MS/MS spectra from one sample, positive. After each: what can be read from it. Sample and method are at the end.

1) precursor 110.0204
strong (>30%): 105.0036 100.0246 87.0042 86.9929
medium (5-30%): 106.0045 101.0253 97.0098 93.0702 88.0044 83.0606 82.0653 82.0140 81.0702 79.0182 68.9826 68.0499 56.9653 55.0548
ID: Likely magnesium adduct ion: MgC2H4N3O+. Estimated probability 0.65. Elutes at 2.5 min.

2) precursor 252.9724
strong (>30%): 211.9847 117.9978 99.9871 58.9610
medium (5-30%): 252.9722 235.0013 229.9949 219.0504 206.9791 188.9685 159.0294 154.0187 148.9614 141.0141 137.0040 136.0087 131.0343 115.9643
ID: Unknown. Elutes at 0.9 min.

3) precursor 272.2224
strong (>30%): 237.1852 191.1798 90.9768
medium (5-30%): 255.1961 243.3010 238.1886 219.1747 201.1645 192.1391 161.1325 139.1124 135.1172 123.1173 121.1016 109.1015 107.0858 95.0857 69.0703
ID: C15H30NO3+; most likely C15H26O3 as [M+NH4]+. No structure assigned. Estimated probability 0.94. Elutes at 5.7 min.
Assigned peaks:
255.1961 C15H27O3+ (loss of NH3)
237.1852 C15H25O2+ (loss of H2O + NH3)
219.1747 C15H23O+ (loss of 2 H2O + NH3)
201.1645 C15H21+ (loss of H9NO3)
192.1391 C12H18NO+ (loss of C3H12O2)
191.1798 C14H23+ (loss of CH7NO3)
161.1325 C12H17+
139.1124 C9H15O+
135.1172 C10H15+
123.1173 C9H15+
121.1016 C9H13+
109.1015 C8H13+
107.0858 C8H11+
95.0857 C7H11+
69.0703 C5H9+

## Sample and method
Organism or sample type: Rattus norvegicus
Instrument: Q Exactive
This injection: sex: male
Title: Nicotine Feeding Response Metabolomics
Tags: nicotine, untargetted metabolomics
